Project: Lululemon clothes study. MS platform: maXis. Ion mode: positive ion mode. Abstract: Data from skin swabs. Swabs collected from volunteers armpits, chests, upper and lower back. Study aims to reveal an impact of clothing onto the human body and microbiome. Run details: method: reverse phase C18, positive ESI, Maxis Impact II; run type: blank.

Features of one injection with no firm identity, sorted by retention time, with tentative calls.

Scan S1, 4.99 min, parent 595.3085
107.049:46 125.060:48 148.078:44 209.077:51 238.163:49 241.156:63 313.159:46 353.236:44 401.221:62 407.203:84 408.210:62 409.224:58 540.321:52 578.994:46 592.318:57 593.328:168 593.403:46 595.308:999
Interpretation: Best ion formula, uncertain: C29H48NaO11+. Another ion of the same compound would help confirm this.

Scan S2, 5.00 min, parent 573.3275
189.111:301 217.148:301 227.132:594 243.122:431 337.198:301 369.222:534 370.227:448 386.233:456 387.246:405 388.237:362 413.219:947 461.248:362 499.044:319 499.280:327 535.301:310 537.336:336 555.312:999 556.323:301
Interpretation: Best ion formula, uncertain: C29H49O11+. Another ion of the same compound would help confirm this. Some main peaks are unassigned, so the spectrum may be mixed.

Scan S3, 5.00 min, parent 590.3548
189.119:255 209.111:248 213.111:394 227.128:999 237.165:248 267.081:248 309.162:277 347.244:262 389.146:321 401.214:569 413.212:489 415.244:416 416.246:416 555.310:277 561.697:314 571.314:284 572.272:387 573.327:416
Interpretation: Precursor loses NH3 to 573.327. Best ion formula, uncertain: C29H52NO11+. This scan alone may not settle the call. (p = 0.75)

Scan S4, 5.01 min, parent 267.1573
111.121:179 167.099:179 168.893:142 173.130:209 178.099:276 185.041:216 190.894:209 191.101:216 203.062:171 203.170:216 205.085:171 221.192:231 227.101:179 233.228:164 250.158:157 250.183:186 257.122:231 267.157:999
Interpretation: Best ion formula, uncertain: C15H23O4+. This scan alone may not settle the call. Some main peaks are unassigned, so the spectrum may be mixed.

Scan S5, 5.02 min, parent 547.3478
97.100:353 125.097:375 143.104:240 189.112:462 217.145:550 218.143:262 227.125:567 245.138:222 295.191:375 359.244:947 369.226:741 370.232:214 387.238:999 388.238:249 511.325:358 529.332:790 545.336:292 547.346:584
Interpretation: Precursor loses 2 H2O to 511.325. Best ion formula, uncertain: C28H51O10+.

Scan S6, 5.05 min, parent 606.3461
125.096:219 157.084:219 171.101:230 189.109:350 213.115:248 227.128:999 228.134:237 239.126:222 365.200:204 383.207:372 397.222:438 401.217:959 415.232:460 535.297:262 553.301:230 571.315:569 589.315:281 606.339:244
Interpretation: Precursor loses H2O + NH3 to 571.315. Ion formula C29H52NO12+; adduct and structure open. Likely class: Glycerolipids. This scan alone may not settle the call. (p = 0.95)

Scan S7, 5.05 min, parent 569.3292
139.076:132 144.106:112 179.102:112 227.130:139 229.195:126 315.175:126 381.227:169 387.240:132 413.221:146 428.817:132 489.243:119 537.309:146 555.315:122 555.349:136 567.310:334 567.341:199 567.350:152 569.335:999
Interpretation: Precursor loses CH4O to 537.309. Best ion formula, uncertain: C28H50NaO10+. Another ion of the same compound would help confirm this. (p = 0.82)

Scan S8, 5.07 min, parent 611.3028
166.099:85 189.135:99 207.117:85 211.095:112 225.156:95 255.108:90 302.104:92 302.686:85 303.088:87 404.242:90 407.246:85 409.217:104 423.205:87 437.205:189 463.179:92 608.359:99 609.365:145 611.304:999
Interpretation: Best ion formula, uncertain: C29H48NaO12+.

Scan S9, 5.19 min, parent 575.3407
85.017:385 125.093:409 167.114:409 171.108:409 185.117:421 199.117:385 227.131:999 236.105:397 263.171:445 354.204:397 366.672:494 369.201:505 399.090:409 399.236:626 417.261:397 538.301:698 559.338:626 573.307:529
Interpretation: Ion formula C29H51O11+; adduct and structure open. This scan alone may not settle the call. Some main peaks are unassigned, so the spectrum may be mixed.

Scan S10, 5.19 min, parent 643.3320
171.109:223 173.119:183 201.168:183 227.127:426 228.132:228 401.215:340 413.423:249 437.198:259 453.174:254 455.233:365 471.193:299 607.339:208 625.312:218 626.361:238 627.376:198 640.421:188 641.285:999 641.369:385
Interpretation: Best ion formula, uncertain: C30H52NaO13+. Another ion of the same compound would help confirm this.

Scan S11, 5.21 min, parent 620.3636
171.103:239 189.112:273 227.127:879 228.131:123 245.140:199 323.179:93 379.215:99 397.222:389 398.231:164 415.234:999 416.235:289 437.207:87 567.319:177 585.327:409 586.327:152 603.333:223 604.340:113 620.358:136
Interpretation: Precursor loses H2O + NH3 to 585.327. Best ion formula, uncertain: C30H54NO12+.

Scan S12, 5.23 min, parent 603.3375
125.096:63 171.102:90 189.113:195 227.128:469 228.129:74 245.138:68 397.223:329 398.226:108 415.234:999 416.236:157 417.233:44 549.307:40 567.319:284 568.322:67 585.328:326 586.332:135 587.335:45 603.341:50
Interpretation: Precursor loses H2O to 585.328, 2 H2O to 567.319. Best ion formula, uncertain: C30H51O12+.

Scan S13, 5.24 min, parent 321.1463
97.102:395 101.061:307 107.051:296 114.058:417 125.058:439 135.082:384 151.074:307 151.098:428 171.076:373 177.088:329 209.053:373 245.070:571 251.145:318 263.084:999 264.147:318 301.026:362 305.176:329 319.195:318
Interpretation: By mass alone: 97.102 C7H13+. No confident formula. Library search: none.

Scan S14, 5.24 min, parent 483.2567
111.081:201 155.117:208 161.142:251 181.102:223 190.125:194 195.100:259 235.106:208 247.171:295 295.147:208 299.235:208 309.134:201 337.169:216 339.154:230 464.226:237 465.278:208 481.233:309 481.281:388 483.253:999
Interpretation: Best ion formula, uncertain: C23H40NaO9+. Another ion of the same compound would help confirm this.

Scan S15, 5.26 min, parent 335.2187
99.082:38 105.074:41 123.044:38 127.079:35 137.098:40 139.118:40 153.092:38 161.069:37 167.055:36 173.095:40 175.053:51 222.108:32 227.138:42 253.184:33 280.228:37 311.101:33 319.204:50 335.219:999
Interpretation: Best ion formula, uncertain: C18H32NaO4+. Another ion of the same compound would help confirm this.

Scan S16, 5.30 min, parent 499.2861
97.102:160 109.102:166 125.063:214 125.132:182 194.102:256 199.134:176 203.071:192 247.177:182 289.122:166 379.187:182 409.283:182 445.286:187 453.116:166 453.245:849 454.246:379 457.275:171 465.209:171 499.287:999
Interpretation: Precursor loses C2H2O to 457.275, C2H6O to 453.245. By mass alone: 125.132 C9H17+, 109.102 C8H13+, 97.102 C7H13+. No confident formula. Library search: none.

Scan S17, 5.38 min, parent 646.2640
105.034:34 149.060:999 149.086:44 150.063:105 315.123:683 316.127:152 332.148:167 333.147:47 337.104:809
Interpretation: Tentatively Diethylene glycol dibenzoate, O=C(OCCOCCOC(=O)c1ccccc1)c1ccccc1 (C18H18O5, [2M+NH4]+). Another ion of the same compound would help confirm this. (p = 0.55)

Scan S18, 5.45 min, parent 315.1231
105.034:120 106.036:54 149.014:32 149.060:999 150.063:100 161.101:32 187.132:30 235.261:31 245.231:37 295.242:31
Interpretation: Likely Diethylene glycol dibenzoate, O=C(OCCOCCOC(=O)c1ccccc1)c1ccccc1 (C18H18O5, [M+H]+). This scan alone may not settle the call. (p = 0.82).
Ranked candidates for C18H18O5 [M+H]+: Diethylene glycol dibenzoate, O=C(OCCOCCOC(=O)c1ccccc1)c1ccccc1: 0.82 | none of these: 0.18

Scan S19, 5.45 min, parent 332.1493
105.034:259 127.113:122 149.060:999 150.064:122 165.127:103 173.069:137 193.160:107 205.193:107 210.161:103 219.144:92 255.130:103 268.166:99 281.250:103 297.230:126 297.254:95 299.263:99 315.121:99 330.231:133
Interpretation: Best ion formula, uncertain: C18H22NO5+. (p = 0.66).
Ranked candidates for C18H18O5 [M+NH4]+: Diethylene glycol dibenzoate, O=C(OCCOCCOC(=O)c1ccccc1)c1ccccc1: 0.20 | none of these: 0.80

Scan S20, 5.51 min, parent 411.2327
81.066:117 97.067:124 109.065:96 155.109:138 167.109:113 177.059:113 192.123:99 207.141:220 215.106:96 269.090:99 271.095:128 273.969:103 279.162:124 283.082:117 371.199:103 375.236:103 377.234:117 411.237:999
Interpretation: Best ion formula, uncertain: C20H36NaO7+. Another ion of the same compound would help confirm this.

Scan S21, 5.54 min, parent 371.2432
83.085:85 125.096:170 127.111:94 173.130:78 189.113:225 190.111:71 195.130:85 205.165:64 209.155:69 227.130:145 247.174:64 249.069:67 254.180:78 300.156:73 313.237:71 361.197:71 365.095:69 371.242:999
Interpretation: Best ion formula, uncertain: C20H35O6+. Another ion of the same compound would help confirm this.

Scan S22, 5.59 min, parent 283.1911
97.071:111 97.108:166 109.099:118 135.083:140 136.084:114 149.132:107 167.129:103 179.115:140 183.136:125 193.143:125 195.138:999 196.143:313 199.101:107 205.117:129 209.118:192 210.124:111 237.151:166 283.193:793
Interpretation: Precursor loses C2H6O to 237.151. Best ion formula, uncertain: C16H27O4+. This scan alone may not settle the call. (p = 0.86)

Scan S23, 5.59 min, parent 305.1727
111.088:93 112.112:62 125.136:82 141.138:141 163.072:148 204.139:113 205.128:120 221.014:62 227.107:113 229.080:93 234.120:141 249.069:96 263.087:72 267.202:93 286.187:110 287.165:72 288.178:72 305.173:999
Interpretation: Precursor loses H2O to 287.165. Best ion formula, uncertain: C16H26NaO4+. Another ion of the same compound would help confirm this.

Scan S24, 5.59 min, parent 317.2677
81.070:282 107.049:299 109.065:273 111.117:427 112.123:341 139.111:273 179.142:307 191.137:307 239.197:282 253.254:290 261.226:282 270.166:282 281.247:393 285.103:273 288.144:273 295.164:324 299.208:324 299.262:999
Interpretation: Precursor loses 2 H2O to 281.247, CH2O2 + H2O to 253.254. Best ion formula, uncertain: C18H37O4+.

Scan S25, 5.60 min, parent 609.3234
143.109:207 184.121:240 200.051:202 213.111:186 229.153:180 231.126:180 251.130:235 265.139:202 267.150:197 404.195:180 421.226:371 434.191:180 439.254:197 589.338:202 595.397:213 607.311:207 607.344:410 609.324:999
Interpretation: Best ion formula, uncertain: C30H50NaO11+. Another ion of the same compound would help confirm this. (p = 0.80)
